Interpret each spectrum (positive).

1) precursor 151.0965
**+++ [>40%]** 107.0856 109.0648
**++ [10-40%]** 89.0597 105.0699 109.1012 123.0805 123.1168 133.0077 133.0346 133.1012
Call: Likely formula C6H14O4 ([M+H]+, ion C6H15O4+). Much of the strong signal is not assigned to this ion. RT 6.3 min.

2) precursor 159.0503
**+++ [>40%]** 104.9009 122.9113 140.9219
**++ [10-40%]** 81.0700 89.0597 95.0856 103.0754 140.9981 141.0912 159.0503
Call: Fragments with one fitting formula: 89.0597 C4H9O2+. Commonly read as 89.0597 (polyethylene glycol unit), though other structures fit. RT 6.2 min.

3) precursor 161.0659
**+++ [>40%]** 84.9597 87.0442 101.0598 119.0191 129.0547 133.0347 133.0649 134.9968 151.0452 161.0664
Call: Neutral losses: C2H4 to 133.0347, C3H6 to 119.0191. RT 6.2 min.

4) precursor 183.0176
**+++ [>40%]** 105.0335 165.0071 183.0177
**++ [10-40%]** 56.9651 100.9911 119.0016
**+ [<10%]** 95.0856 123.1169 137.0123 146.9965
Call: Neutral losses: H2O to 165.0071, CH2O2 + H2O to 119.0016. RT 6.3 min.

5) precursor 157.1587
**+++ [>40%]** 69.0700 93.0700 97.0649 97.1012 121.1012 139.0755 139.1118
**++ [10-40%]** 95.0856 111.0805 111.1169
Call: Likely formula C10H20O ([M+H]+, ion C10H21O+). RT 6.3 min.

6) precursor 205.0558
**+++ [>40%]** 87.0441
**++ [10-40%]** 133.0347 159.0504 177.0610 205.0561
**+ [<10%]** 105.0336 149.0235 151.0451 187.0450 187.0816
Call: Neutral losses: CO to 177.0610, CH2O2 to 159.0504. RT 6.2 min.

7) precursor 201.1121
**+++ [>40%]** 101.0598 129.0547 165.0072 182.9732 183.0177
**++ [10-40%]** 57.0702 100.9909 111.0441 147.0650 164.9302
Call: Tentative composition C10H17O4+. RT 6.3 min.

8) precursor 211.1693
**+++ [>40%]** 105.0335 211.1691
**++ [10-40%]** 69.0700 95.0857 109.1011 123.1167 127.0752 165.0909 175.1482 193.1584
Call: The ion is C13H23O2+. RT 6.3 min.
Peak formulas, by exact mass: m/z 69.0700 C5H9+; m/z 95.0857 C7H11+; m/z 109.1011 C8H13+; m/z 123.1167 C9H15+; m/z 127.0752 C7H11O2+; m/z 175.1482 C13H19+; m/z 193.1584 C13H21O+; m/z 211.1691 precursor

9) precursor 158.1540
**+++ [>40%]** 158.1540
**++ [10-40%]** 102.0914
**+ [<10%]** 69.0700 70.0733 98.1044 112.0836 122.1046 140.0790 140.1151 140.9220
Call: Likely formula C9H19NO ([M+H]+, ion C9H20NO+). RT 6.3 min.

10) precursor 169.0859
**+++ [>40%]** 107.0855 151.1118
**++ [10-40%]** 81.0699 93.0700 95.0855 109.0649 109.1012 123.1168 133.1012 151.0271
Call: Likely formula C9H12O3 ([M+H]+, ion C9H13O3+). RT 6.3 min.
Peak formulas, by exact mass: m/z 81.0699 C6H9+; m/z 93.0700 C7H9+; m/z 95.0855 C7H11+; m/z 107.0855 C8H11+; m/z 109.0649 C7H9O+

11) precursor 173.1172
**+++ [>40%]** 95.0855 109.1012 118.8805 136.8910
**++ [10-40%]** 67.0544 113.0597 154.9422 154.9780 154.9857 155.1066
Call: Likely formula C9H16O3 ([M+H]+, ion C9H17O3+). RT 6.3 min.
Peak formulas, by exact mass: m/z 67.0544 C5H7+; m/z 95.0855 C7H11+; m/z 109.1012 C8H13+; m/z 113.0597 C6H9O2+; m/z 155.1066 C9H15O2+

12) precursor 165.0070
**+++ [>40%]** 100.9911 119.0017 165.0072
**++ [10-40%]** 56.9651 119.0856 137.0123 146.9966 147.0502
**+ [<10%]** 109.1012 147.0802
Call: Reads as calcium adduct ion (CaC3H9O5+). RT 6.3 min.

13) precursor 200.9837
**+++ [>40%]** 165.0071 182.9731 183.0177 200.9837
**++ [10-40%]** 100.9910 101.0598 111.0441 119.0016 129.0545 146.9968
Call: Neutral losses: H2O to 182.9731, HCl to 165.0071. RT 6.2 min.

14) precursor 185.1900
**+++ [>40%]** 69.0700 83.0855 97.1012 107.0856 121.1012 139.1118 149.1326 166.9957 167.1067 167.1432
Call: Likely formula C12H24O ([M+H]+, ion C12H25O+). Much of the strong signal is not assigned to this ion. RT 6.3 min.

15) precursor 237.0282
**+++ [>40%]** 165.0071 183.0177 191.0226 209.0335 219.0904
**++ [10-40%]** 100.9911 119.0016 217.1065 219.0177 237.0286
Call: Neutral losses: H2O to 219.0177, CO to 209.0335, CH2O2 to 191.0226. RT 6.2 min.

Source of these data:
Method: laboratory 24
Run type: blank
Dataset: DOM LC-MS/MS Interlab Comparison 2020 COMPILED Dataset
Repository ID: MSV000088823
